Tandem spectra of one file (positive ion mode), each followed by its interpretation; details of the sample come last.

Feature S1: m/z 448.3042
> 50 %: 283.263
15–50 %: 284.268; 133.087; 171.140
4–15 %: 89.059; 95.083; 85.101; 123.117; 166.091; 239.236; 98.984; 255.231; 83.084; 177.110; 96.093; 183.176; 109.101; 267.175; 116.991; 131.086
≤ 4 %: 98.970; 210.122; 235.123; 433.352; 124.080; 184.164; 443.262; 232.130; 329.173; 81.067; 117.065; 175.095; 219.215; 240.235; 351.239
Ion formula probably C26H42NO5+. This scan alone may not settle the call. Eluted at 7.4 min.
Annotated peaks: 283.263 C18H35O2+; 255.231 C16H31O2+; 239.236 C16H31O+; 131.086 C10H11+; 123.117 C9H15+; 109.101 C8H13+; 85.101 C6H13+

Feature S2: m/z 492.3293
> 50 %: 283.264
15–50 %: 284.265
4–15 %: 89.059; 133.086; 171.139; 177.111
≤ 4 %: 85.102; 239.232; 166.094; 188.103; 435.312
Ion formula probably C28H46NO6+. This scan alone may not settle the call. Eluted at 7.4 min.
Annotated peaks: 283.264 C18H35O2+

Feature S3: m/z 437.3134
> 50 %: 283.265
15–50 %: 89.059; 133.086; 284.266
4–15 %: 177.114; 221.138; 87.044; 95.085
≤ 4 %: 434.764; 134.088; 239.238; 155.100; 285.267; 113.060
Small ions: 95.085 C7H11+, 89.059 C4H9O2+, 87.044 C4H7O2+. No confident formula. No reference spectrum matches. Eluted at 7.4 min.

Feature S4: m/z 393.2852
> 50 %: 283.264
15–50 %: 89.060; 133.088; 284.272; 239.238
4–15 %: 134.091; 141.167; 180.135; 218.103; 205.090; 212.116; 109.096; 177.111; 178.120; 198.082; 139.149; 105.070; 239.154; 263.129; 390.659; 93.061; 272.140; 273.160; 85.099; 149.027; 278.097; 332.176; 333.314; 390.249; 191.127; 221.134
Small ions: 105.070 C8H9+, 89.060 C4H9O2+. No confident formula. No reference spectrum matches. Eluted at 7.5 min.

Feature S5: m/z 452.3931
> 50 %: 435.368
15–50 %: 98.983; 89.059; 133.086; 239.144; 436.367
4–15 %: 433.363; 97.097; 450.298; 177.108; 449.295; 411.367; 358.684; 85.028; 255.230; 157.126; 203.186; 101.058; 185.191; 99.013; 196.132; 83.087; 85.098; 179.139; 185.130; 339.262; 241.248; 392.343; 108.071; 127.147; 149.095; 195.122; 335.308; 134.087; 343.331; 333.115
C24H54NO6+; most likely C24H50O6 as [M+NH4]+. No structure assigned. Likely class: Organooxygen compounds. This scan alone may not settle the call. Eluted at 7.4 min.
Structure candidates for C24H50O6 [M+NH4]+, most likely first: CCCCCCCCCCCCCCOCCOCCOCCOCCOCCO: 42%; not listed: 58%
Annotated peaks: 435.368 C24H51O6+ (loss of NH3); 196.132 C11H18NO2+; 195.122 C8H19O5+; 185.191 C12H25O+; 149.095 C10H13O+; 85.028 C4H5O2+

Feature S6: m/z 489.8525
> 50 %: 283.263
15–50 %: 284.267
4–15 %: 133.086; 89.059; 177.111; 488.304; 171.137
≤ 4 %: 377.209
Small ions: 89.059 C4H9O2+. No confident formula. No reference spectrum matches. Eluted at 7.4 min.

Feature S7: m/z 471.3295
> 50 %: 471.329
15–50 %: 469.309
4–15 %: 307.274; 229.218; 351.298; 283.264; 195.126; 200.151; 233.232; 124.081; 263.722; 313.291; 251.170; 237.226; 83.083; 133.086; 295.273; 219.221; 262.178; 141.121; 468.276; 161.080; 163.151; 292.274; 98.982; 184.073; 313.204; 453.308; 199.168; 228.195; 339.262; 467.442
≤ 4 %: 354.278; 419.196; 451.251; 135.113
Ion formula probably C24H48NaO7+. This ion alone may not settle the call. Eluted at 7.3 min.

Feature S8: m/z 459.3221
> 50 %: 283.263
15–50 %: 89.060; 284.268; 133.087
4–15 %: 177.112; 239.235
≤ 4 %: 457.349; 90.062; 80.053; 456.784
Ion formula probably C27H43N2O4+. This scan alone may not settle the call. Eluted at 7.4 min.
Annotated peaks: 283.263 C18H35O2+; 239.235 C16H31O+

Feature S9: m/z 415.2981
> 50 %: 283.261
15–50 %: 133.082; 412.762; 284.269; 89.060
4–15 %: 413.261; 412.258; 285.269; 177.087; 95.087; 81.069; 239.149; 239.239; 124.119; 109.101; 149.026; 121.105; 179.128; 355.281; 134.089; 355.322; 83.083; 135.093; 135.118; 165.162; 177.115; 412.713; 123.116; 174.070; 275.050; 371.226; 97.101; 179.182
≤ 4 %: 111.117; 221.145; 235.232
Small ions: 109.101 C8H13+, 89.060 C4H9O2+, 81.069 C6H9+. No confident formula. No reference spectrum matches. Eluted at 7.5 min.

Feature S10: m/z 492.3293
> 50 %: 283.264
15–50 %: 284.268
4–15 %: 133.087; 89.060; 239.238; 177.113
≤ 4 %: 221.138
Ion formula probably C28H46NO6+. This scan alone may not settle the call. Eluted at 7.4 min.

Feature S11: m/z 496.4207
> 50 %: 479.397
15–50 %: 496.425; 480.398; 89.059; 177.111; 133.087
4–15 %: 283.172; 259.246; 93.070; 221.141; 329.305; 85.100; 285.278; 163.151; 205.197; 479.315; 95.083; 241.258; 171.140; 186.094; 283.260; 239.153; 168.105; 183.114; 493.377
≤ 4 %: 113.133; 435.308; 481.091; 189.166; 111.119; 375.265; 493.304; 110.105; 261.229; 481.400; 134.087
Ion formula probably C26H58NO7+. This scan alone may not settle the call. Eluted at 7.3 min.

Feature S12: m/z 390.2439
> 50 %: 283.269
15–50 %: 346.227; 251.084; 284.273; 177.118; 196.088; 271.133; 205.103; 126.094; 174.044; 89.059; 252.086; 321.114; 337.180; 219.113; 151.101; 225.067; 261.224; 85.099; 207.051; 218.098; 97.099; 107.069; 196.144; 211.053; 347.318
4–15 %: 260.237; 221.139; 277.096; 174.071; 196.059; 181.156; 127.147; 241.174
Small ions: 127.147 C9H19+, 89.059 C4H9O2+. No confident formula. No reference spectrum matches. Eluted at 7.5 min.

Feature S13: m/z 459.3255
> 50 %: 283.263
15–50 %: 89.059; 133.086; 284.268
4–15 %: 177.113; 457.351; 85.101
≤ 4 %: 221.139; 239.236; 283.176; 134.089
Small ions: 89.059 C4H9O2+. No confident formula. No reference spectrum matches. Eluted at 7.4 min.

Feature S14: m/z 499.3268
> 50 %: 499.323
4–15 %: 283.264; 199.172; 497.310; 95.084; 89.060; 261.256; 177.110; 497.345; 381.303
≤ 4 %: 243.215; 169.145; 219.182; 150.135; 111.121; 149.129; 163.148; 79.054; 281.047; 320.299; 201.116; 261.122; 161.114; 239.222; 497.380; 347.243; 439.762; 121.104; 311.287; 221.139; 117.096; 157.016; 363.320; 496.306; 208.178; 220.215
Small ions: 163.148 C12H19+, 89.060 C4H9O2+, 79.054 C6H7+. No confident formula. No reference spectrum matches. Eluted at 7.5 min.

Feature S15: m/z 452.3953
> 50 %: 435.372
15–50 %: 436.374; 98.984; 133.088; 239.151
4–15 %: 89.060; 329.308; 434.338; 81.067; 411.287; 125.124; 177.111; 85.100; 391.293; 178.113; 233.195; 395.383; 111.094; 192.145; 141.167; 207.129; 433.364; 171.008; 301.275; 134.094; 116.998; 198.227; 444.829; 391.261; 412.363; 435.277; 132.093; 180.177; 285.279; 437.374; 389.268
Composition C24H54NO6+; not identified further. This scan alone may not settle the call. Eluted at 7.4 min.

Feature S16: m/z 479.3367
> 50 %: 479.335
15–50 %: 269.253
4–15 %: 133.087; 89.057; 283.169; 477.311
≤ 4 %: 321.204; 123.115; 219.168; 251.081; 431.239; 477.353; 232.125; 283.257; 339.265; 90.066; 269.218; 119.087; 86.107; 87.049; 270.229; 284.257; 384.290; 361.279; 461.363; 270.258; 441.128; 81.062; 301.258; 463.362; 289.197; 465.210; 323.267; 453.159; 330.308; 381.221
Ion formula probably C28H47O6+. This scan alone may not settle the call. Eluted at 7.3 min.

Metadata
Sample origin: Homo sapiens
MS platform: maXis
Study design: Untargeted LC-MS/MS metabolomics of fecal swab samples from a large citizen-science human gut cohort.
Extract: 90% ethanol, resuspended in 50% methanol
Material: feces
Data set: AmericanGut3K dataset
